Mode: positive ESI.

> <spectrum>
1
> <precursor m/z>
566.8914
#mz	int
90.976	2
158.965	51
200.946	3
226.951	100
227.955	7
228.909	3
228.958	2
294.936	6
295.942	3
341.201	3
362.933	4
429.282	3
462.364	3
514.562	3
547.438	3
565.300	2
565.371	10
Likely inorganic or metal-containing ion. Elutes at 2308 s.

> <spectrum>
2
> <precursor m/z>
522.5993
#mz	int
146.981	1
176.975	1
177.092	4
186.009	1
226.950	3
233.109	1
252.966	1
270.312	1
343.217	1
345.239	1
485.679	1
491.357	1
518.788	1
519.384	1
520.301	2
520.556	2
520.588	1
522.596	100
Tentative composition C36H76N+. A better scan would help confirm this. Elutes at 2309 s.

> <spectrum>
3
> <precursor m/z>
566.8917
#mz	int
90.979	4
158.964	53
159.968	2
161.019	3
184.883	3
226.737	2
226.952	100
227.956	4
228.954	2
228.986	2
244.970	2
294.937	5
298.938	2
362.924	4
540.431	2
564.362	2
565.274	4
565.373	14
Likely inorganic or metal-containing ion. Elutes at 2309 s.

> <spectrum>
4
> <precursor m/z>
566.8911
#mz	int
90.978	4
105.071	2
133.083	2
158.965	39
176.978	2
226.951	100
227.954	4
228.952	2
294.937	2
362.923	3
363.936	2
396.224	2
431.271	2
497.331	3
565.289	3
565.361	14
Likely inorganic or metal-containing ion. Elutes at 2310 s.

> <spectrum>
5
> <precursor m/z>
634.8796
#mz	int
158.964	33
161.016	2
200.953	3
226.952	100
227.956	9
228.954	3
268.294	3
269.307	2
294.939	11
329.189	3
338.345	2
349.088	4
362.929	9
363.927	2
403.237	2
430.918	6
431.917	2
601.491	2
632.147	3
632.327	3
Likely inorganic or metal-containing ion. Elutes at 2310 s.

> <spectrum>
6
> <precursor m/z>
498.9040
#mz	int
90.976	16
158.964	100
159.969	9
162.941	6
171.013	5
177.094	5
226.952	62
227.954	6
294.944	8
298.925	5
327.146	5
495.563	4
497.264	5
Likely inorganic or metal-containing ion. Elutes at 2310 s.

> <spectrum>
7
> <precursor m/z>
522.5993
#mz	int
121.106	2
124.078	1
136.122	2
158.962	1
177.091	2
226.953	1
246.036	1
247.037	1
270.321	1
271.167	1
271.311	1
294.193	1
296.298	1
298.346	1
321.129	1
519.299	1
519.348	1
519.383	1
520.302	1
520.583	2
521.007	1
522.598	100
Tentative composition C36H76N+. A better scan would help confirm this. Elutes at 2311 s.

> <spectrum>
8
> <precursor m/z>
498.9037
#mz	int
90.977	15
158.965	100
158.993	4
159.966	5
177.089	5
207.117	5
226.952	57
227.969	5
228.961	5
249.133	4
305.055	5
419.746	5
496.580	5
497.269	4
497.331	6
Likely inorganic or metal-containing ion. Elutes at 2312 s.

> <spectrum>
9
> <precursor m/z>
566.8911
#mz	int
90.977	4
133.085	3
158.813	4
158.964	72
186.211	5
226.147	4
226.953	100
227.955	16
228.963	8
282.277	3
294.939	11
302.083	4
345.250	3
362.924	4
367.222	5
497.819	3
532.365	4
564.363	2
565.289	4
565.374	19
Likely inorganic or metal-containing ion. Elutes at 2312 s.

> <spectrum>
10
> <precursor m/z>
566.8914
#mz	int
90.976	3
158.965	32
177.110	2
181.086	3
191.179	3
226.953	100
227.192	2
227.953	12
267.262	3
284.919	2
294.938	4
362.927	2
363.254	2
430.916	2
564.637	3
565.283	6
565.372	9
Likely inorganic or metal-containing ion. Elutes at 2313 s.

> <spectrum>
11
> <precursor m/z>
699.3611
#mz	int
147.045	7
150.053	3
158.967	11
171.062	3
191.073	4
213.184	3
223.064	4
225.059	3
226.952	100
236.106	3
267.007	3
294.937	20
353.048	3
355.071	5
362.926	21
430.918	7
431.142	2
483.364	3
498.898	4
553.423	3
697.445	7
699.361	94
Likely siloxane background ion. A better scan would help confirm this. Elutes at 2314 s.

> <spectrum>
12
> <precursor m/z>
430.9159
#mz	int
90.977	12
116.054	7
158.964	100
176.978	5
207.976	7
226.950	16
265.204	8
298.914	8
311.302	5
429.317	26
Likely inorganic or metal-containing ion. Elutes at 2314 s.

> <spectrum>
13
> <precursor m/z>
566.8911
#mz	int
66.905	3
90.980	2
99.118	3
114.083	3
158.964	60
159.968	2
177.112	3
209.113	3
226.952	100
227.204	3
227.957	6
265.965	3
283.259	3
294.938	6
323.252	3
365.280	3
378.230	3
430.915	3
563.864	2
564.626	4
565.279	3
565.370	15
Likely inorganic or metal-containing ion. Elutes at 2315 s.

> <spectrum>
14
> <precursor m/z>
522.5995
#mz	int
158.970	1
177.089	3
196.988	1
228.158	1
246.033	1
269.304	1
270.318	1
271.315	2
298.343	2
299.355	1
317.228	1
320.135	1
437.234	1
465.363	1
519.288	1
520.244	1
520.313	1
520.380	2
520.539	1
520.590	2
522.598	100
Tentative composition C36H76N+. Elutes at 2316 s.

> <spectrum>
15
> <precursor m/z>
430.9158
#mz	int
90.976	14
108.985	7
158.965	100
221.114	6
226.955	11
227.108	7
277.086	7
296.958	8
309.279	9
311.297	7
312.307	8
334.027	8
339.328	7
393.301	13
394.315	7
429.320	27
Likely inorganic or metal-containing ion. Elutes at 2316 s.

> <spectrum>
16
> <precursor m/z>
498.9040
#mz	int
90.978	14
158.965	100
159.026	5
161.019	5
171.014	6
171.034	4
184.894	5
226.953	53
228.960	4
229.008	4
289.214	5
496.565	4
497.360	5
Likely inorganic or metal-containing ion. Elutes at 2316 s.

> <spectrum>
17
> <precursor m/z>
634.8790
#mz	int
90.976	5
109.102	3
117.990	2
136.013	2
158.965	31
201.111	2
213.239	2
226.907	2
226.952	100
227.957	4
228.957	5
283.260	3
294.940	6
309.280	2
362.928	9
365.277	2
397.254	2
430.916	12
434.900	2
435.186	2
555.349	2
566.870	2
Likely inorganic or metal-containing ion. Elutes at 2316 s.

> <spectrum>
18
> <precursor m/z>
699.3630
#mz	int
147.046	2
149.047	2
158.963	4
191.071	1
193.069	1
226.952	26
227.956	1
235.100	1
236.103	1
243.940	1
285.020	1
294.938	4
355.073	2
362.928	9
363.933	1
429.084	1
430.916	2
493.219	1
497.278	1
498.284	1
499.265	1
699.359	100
Likely siloxane background ion. A better scan would help confirm this. Elutes at 2317 s.

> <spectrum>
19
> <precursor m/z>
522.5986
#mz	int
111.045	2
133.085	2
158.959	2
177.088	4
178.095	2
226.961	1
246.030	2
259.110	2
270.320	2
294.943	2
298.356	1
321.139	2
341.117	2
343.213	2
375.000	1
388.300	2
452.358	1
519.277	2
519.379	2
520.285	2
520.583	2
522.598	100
Tentative composition C36H76N+. A better scan would help confirm this. Elutes at 2317 s.

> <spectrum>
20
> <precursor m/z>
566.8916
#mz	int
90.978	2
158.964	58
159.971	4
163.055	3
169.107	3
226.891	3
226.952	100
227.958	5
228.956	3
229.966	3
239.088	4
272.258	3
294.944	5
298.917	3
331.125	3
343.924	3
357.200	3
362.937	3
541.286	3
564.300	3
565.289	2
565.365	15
Likely inorganic or metal-containing ion. Elutes at 2318 s.

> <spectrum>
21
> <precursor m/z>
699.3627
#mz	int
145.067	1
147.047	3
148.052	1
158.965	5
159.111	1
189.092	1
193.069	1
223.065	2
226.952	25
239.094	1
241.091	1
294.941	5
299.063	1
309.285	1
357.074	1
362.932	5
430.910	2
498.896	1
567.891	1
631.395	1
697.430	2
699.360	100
Likely siloxane background ion. A better scan would help confirm this. Elutes at 2318 s.

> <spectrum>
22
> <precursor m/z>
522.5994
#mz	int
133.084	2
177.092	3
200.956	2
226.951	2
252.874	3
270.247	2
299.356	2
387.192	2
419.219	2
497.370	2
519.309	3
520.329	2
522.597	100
Tentative composition C36H76N+. A better scan would help confirm this. Elutes at 2319 s.

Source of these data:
Source: Pseudomonas aeruginosa
Acquired on: maXis
Preparation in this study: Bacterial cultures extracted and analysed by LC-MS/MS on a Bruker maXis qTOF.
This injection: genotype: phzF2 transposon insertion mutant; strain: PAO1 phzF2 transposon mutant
Study: Paeruginosa PAO1 - PhzF2 metabolomics
